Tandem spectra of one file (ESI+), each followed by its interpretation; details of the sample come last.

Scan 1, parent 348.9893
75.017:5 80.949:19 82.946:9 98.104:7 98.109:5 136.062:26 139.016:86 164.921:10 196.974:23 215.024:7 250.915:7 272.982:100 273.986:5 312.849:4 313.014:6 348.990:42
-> Tentatively Tris(1-chloro-2-propyl)phosphate, CC(CCl)OP(=O)(OC(C)CCl)OC(C)CCl (C9H18Cl3O4P, [M+Na]+). tR 1.5 min.

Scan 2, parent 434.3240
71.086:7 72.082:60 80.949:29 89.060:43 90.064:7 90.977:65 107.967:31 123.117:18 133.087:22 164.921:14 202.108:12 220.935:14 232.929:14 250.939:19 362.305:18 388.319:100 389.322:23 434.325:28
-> Losses from the precursor: CH2O2 to 388.319. Fragments with one fitting formula: 133.087 C6H13O3+, 89.060 C4H9O2+, 72.082 C4H10N+. Often a marker: 133.087 (polyethylene glycol unit), 89.060 (polyethylene glycol unit); isomers are possible. tR 4.6 min.

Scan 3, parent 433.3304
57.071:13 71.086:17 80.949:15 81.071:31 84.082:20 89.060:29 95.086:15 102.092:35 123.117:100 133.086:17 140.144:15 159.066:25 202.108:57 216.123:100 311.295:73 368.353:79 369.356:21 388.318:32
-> Fragments with one fitting formula: 102.092 C5H12NO+, 89.060 C4H9O2+, 81.071 C6H9+. Often a marker: 89.060 (polyethylene glycol unit); isomers are possible. tR 7.6 min.

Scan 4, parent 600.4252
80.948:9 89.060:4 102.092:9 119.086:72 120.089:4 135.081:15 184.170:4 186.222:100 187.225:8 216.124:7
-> Formula candidates: C36H58NO6+ 0.59. Assuming C36H58NO6+: peaks explained: 216.124 C10H18NO4+, 186.222 C12H28N+, 184.170 C11H22NO+, 135.081 C9H11O+, 119.086 C9H11+. tR 1.7 min.

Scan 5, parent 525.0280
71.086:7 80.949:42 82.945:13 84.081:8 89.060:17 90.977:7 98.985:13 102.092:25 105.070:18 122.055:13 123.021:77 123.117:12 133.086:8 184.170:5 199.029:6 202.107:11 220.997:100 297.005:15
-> Fragments with one fitting formula: 105.070 C8H9+, 102.092 C5H12NO+, 89.060 C4H9O2+. Often a marker: 89.060 (polyethylene glycol unit); isomers are possible. tR 1.7 min.

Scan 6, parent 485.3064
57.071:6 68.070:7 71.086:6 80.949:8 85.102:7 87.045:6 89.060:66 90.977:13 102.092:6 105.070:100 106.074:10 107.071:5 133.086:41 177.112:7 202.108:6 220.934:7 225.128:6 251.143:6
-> Fragments with one fitting formula: 105.070 C8H9+, 89.060 C4H9O2+, 85.102 C6H13+. Often a marker: 89.060 (polyethylene glycol unit); isomers are possible. tR 2.3 min.

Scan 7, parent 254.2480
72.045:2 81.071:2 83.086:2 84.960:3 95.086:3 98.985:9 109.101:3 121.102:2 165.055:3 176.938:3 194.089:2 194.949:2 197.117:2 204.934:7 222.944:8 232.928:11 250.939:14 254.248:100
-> Best ion formula, uncertain: C16H32NO+. The call may need more than this one scan. tR 3.4 min.

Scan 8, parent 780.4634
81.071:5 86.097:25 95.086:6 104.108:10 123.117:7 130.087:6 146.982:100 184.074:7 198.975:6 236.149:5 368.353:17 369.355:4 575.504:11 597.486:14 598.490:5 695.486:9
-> Fragments with one fitting formula: 104.108 C5H14NO+, 95.086 C7H11+, 86.097 C5H12N+. tR 7.9 min.

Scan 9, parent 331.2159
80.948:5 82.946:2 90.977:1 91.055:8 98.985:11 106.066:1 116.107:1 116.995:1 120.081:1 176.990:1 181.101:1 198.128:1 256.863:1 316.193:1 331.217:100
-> Fragments with one fitting formula: 120.081 C8H10N+, 106.066 C7H8N+, 91.055 C7H7+. Often a marker: 91.055 (benzyl or tropylium); isomers are possible. tR 1.7 min.

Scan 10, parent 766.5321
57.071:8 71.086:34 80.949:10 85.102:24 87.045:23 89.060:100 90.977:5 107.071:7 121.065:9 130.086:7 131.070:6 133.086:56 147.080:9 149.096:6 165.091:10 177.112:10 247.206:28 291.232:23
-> Fragment formulas: 133.086 C6H13O3+, 89.060 C4H9O2+, 71.086 C5H11+. [M+NH4]+ of C39H72O13; a weak lead is CCCCCCCCCc1ccc(OCCOCCOCCOCCOCCOCCOCCOCCOCCOCCOCCOCCO)cc1 or something close to it. Likely class: Phenol ethers. Confidence 0.53. tR 2.4 min.
Structure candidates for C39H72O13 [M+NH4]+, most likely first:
CCCCCCCCCc1ccc(OCCOCCOCCOCCOCCOCCOCCOCCOCCOCCOCCOCCO)cc1 (0.34)
CCCCCCC(C)(C)c1ccc(OCCOCCOCCOCCOCCOCCOCCOCCOCCOCCOCCOCCO)cc1 (0.10)
CCC(C)CCC(CC)c1ccc(OCCOCCOCCOCCOCCOCCOCCOCCOCCOCCOCCOCCO)cc1 (0.06)
CCCCC(CCCC)c1ccc(OCCOCCOCCOCCOCCOCCOCCOCCOCCOCCOCCOCCO)cc1 (0.03)
other (0.47)

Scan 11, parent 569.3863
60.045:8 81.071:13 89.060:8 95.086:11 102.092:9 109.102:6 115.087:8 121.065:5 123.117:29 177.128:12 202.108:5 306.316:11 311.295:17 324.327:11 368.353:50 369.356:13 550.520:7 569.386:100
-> Ion formula C30H58NaO6S+; adduct and structure open. This ion alone may not settle the call. tR 7.5 min.

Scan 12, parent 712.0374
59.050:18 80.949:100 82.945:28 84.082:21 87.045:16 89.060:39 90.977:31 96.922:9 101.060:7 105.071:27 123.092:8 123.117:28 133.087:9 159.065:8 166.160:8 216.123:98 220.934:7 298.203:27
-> Fragments with one fitting formula: 105.071 C8H9+, 89.060 C4H9O2+, 84.082 C5H10N+. Often a marker: 89.060 (polyethylene glycol unit), 84.082 (lysine or pipecolate immonium); isomers are possible. tR 1.9 min.

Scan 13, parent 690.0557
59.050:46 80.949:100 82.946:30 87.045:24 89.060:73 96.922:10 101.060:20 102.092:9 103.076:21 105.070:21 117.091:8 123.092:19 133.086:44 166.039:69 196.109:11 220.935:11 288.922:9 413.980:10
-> Fragments with one fitting formula: 89.060 C4H9O2+, 87.045 C4H7O2+, 59.050 C3H7O+. Often a marker: 89.060 (polyethylene glycol unit); isomers are possible. tR 1.9 min.

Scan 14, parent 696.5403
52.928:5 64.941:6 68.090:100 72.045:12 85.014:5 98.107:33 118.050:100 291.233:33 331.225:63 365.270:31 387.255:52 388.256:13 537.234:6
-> Fragments with one fitting formula: 118.050 C4H8NO3+, 72.045 C3H6NO+. tR 7.8 min.

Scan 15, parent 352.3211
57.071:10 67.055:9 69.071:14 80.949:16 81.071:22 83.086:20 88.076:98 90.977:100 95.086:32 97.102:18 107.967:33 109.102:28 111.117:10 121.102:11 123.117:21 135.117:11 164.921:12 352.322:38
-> Peaks explained: 109.102 C8H13+, 95.086 C7H11+, 88.076 C4H10NO+, 81.071 C6H9+. Ion formula C22H42NO2+; adduct and structure open. Confidence 1.00. tR 5.7 min.

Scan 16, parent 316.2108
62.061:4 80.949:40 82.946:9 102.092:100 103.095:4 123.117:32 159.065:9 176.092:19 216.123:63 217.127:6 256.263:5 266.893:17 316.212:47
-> Assigned ions: 216.123 C10H18NO4+, 176.092 C7H14NO4+, 102.092 C5H12NO+. Best ion formula, uncertain: C16H30NO5+. Confidence 0.59. tR 1.6 min.
Structure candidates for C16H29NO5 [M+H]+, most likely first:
COC(=O)CCC(=O)OCCN1C(C)(C)CC(O)CC1(C)C (0.14)
C=C(CC(=O)OC)OOCCN1C(C)(C)CC(O)CC1(C)C (0.10)
CC1(C)CC(O)CC(C)(C)N1CCOC(=O)CCCC(=O)O (in silico) (0.05)
other (0.71)

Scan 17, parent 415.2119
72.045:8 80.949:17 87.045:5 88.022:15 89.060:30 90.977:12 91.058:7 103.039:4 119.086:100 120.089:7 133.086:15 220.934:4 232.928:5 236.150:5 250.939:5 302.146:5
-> Main product ions: 119.086 C9H11+, 103.039 C4H7O3+, 87.045 C4H7O2+. C24H31O6+; most likely C24H30O6 as [M+H]+. No structure assigned. Confidence 0.72. tR 4.4 min.

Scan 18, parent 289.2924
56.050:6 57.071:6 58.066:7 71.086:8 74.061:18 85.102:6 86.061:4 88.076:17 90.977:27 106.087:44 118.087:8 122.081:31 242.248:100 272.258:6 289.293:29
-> Fragments with one fitting formula: 88.076 C4H10NO+, 74.061 C3H8NO+, 71.086 C5H11+. tR 1.7 min.

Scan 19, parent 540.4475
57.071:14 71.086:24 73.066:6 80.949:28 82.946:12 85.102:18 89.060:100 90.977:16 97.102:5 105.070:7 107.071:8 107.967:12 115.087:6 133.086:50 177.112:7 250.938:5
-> Fragment formulas: 85.102 C6H13+, 71.086 C5H11+. [M+NH4]+ of C28H58O8; a weak lead is CCCCCCCCCCCCCCOCCOCCOCCOCCOCCOCCOCCO or something close to it. Likely class: Organooxygen compounds. Confidence 0.52. tR 4.9 min.
Structure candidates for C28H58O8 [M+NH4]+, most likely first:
CCCCCCCCCCCCCCOCCOCCOCCOCCOCCOCCOCCO (0.35)
other (0.65)

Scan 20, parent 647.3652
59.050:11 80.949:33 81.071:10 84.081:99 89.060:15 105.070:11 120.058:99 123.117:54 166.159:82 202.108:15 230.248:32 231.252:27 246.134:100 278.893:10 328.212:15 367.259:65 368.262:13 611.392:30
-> Losses from the precursor: HCl to 611.392. Fragments with one fitting formula: 166.159 C11H20N+, 89.060 C4H9O2+, 84.081 C5H10N+. Often a marker: 89.060 (polyethylene glycol unit), 84.081 (lysine or pipecolate immonium); isomers are possible. tR 1.6 min.

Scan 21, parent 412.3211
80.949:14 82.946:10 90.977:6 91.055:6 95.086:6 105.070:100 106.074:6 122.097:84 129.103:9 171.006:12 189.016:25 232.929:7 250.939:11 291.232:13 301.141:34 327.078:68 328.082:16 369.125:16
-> Fragments with one fitting formula: 129.103 C6H13N2O+, 122.097 C8H12N+, 105.070 C8H9+. tR 5.3 min.

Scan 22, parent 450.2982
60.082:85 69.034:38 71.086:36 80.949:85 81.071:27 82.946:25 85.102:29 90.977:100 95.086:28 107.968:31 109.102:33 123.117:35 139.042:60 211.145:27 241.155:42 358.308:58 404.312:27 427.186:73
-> Fragments with one fitting formula: 71.086 C5H11+, 69.034 C4H5O+, 60.082 C3H10N+. tR 6.2 min.

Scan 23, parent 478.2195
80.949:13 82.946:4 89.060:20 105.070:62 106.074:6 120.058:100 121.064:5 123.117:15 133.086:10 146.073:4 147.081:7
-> Best ion formula, uncertain: C26H33NNaO6+. This ion alone may not settle the call. Confidence 0.74. tR 1.7 min.

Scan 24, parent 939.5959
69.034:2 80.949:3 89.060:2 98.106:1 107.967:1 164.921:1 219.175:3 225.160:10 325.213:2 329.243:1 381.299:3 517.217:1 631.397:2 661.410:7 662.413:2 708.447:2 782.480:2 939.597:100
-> Best ion formula, uncertain: C56H84NaO10+. This ion alone may not settle the call. tR 6.4 min.

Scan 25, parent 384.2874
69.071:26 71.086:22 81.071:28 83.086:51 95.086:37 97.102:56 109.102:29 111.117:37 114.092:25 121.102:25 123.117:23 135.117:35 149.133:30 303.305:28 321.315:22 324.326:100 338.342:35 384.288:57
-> C23H39NNaO2+; most likely C23H39NO2 as [M+Na]+. No structure assigned. This ion alone may not settle the call. Confidence 0.74. tR 5.1 min.

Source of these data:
Species: Mus musculus
Instrument: Q Exactive Plus
Study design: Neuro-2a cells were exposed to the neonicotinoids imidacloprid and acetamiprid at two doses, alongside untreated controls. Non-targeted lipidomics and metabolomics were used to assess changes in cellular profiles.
Sample: strain: Neuro-2a; material: cells; treatment: imidacloprid
Project: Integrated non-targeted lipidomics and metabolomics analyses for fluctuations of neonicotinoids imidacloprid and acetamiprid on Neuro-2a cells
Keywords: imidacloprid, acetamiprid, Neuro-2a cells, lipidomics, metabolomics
